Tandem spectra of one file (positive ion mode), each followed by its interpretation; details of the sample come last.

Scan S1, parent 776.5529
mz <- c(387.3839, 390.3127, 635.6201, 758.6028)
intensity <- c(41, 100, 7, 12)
annotation <- c("C27H49N+•", NA, NA, NA)
Assignment: Ion formula C45H79NO7P+; adduct and structure open. Class: Glycerophospholipids. This scan alone may not settle the call. Confidence 0.92. Retention time: 56.0 min.

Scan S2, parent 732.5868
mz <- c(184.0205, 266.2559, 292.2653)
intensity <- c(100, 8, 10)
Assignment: Ion formula probably C41H83NO7P+. This scan alone may not settle the call. Much of the strong signal is not assigned to this ion. Retention time: 56.0 min.

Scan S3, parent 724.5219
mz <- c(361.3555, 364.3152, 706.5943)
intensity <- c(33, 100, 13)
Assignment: Ion formula C41H75NO7P+; adduct and structure open. This scan alone may not settle the call. Retention time: 56.1 min.

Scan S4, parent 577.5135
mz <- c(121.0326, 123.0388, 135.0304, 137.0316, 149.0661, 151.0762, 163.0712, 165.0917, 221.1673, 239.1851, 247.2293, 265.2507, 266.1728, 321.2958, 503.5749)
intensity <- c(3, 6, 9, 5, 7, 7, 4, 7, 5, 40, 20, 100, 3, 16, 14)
annotation <- c(NA, NA, NA, NA, NA, NA, NA, NA, NA, NA, NA, "C18H33O+", NA, NA, NA)
Assignment: Ion formula probably C37H69O4+. This scan alone may not settle the call. Confidence 0.72. Retention time: 56.2 min.

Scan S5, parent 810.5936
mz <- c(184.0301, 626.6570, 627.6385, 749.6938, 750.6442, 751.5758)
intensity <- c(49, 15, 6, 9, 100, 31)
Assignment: Ion formula probably C46H85NO8P+. Much of the strong signal is not assigned to this ion. Retention time: 56.2 min.

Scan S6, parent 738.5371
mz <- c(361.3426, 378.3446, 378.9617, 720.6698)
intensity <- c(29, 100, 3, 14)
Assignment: Ion formula C42H77NO7P+; adduct and structure open. This scan alone may not settle the call. Retention time: 56.4 min.

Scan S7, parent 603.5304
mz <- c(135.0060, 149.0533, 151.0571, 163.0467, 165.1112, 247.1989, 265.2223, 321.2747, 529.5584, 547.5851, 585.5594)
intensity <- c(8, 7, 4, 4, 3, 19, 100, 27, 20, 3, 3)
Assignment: Ion formula C39H71O4+; adduct and structure open. This scan alone may not settle the call. Much of the strong signal is not assigned to this ion. Retention time: 56.5 min.

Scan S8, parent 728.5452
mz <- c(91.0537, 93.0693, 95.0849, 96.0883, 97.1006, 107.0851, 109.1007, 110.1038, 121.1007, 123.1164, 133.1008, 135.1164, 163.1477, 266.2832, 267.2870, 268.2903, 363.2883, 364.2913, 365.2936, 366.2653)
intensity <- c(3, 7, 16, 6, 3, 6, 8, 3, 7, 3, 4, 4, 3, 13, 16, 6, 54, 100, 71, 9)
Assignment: By mass alone: 121.1007 C9H13+, 109.1007 C8H13+, 107.0851 C8H11+, 95.0849 C7H11+, 93.0693 C7H9+. No confident formula. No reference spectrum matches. Retention time: 56.7 min.

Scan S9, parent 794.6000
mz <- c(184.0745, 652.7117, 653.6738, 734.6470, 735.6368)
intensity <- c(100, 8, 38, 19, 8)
annotation <- c("C12H10NO+", NA, NA, NA, NA)
Assignment: Ion C46H85NO7P+, likely [M+H]+ of C46H84NO7P; structure open. Class: Glycerophospholipids. Confidence 0.84. Retention time: 56.7 min.

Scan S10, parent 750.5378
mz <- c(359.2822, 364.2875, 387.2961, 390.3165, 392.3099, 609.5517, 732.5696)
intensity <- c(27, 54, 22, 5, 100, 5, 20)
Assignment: Ion formula probably C43H77NO7P+. This scan alone may not settle the call. Retention time: 56.8 min.

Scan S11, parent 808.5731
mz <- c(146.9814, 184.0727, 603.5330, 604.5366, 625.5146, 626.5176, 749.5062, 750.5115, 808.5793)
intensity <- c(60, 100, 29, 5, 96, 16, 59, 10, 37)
annotation <- c("C2H5NaO4P+", NA, "C39H71O4+", NA, NA, NA, "C41H75NaO8P+", NA, "C44H84NNaO8P+ (precursor)")
Assignment: Ion formula probably C44H84NNaO8P+. This scan alone may not settle the call. Confidence 0.62. Retention time: 57.0 min.

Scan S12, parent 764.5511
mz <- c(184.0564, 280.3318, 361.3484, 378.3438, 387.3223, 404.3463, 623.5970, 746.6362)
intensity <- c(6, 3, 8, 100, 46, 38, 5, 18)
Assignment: Ion formula probably C44H79NO7P+. This scan alone may not settle the call. Retention time: 57.2 min.

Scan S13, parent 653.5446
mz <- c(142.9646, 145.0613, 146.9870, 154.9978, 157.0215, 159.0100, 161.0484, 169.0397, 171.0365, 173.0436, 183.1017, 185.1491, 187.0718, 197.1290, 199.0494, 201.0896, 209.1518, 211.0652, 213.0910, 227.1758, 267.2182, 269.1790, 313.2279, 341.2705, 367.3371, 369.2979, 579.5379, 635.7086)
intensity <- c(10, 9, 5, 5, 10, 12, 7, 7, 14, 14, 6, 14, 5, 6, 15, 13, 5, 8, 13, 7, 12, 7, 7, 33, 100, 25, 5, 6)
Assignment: Ion formula C43H73O4+; adduct and structure open. This scan alone may not settle the call. Retention time: 57.2 min.

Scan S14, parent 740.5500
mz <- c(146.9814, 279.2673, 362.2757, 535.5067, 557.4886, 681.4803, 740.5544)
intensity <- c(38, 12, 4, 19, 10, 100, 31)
annotation <- c("C2H5NaO4P+", "C19H35O+", NA, "C35H67O3+", "C35H66NaO3+", "C37H71NaO7P+", "C40H80NNaO7P+ (precursor)")
Assignment: Ion C40H80NNaO7P+, likely [M+Na]+ of C40H80NO7P; structure open. Class: Glycerophospholipids. Confidence 0.87. Retention time: 57.3 min.

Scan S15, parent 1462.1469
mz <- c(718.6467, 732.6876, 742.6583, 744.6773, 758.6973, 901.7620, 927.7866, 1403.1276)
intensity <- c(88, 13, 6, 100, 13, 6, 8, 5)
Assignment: Ion formula probably C80H164N2NaO14P2+. Another ion of the same compound would help confirm this. Much of the strong signal is not assigned to this ion. Retention time: 57.4 min.

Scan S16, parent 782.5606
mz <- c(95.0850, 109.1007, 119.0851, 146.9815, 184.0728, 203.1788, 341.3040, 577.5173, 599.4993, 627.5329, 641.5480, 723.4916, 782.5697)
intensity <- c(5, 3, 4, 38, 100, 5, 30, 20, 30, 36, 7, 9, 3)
annotation <- c("C7H11+", NA, NA, "C2H5NaO4P+", NA, "C15H23+", "C21H41O3+", "C37H69O4+", NA, "C41H71O4+", NA, "C39H73NaO8P+", "C42H82NNaO8P+ (precursor)")
Assignment: Ion formula probably C42H82NNaO8P+. Class: Glycerophospholipids. Confidence 0.80. Retention time: 57.4 min.

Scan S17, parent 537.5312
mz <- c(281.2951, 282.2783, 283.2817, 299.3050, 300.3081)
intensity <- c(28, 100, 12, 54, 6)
annotation <- c("C18H37N2+", "C18H36NO+", NA, "C18H39N2O+", NA)
Assignment: [M+H]+ of C34H68N2O2; a weak lead is N-[2-(hexadecanoylamino)ethyl]hexadecanamide, CCCCCCCCCCCCCCCC(=O)NCCNC(=O)CCCCCCCCCCCCCCC or something close to it. Confidence 0.68. Retention time: 57.4 min.
Possible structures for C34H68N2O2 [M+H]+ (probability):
- N-[2-(hexadecanoylamino)ethyl]hexadecanamide, CCCCCCCCCCCCCCCC(=O)NCCNC(=O)CCCCCCCCCCCCCCC, p=68%
- other, p=32%

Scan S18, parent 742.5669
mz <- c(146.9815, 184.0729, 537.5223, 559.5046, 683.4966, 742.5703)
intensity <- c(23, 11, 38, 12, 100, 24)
annotation <- c("C2H5NaO4P+", NA, "C35H69O3+", NA, "C37H73NaO7P+", "C40H82NNaO7P+ (precursor)")
Assignment: Ion formula probably C40H82NNaO7P+. Class: Glycerophospholipids. Confidence 0.71. Retention time: 57.4 min.

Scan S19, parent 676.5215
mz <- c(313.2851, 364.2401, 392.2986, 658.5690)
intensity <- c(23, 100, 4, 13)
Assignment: A weak lead: PE O-32:1, C37H74NO7P, [M+H]+. This scan alone may not settle the call. Confidence 0.67. Retention time: 57.5 min.

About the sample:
Organism: Homo sapiens
Mass spectrometer: LTQ Orbitrap Velos
Method: lipidomics, positive mode
Material: Calu-3 2B4 cells
Treatment: MERS-CoV delta35 mutant infection
Time: 12 hours
Title: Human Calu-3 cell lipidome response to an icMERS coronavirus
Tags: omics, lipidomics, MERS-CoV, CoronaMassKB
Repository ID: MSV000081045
